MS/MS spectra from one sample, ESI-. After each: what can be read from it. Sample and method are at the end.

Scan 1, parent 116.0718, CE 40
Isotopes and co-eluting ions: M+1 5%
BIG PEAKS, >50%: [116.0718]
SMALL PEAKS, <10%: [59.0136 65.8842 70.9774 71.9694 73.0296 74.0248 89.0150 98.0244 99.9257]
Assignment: The ion is C5H10NO2-. Observed at 88 s.

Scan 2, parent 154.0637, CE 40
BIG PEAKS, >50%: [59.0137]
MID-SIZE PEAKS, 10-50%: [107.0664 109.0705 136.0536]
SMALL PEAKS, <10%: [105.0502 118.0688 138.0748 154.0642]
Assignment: By mass alone: 59.0137 C2H3O2-. Tentative formulas, best first: C4H13NO3P- (50% of fragment height). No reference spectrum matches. The spectrum may be mixed. Observed at 524 s.

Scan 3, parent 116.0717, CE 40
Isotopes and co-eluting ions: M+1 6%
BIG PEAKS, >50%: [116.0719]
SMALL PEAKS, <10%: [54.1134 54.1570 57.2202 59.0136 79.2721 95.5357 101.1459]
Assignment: The ion is C5H10NO2-. A better scan would help confirm this. Observed at 610 s.

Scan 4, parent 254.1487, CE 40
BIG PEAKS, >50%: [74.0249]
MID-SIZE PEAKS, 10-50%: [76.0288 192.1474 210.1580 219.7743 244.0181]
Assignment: Precursor loses CO2 to 210.1580. By mass alone: 74.0249 C2H4NO2-. Commonly read as 74.0249 (glycinate), though other structures fit. No confident formula. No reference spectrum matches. The spectrum may be mixed. Observed at 263 s.

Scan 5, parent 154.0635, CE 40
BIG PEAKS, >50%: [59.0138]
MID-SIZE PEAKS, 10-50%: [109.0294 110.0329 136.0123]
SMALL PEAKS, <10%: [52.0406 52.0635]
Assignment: By mass alone: 109.0294 C6H5O2-, 59.0138 C2H3O2-. No confident formula. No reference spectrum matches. The spectrum may be mixed. Observed at 224 s.

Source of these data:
Species: Mus musculus
MS platform: Thermo Q Exactive Orbitrap
Genotype: myeloid Arg1 knockout (LysM-Cre; Arg1fl/fl)
Material: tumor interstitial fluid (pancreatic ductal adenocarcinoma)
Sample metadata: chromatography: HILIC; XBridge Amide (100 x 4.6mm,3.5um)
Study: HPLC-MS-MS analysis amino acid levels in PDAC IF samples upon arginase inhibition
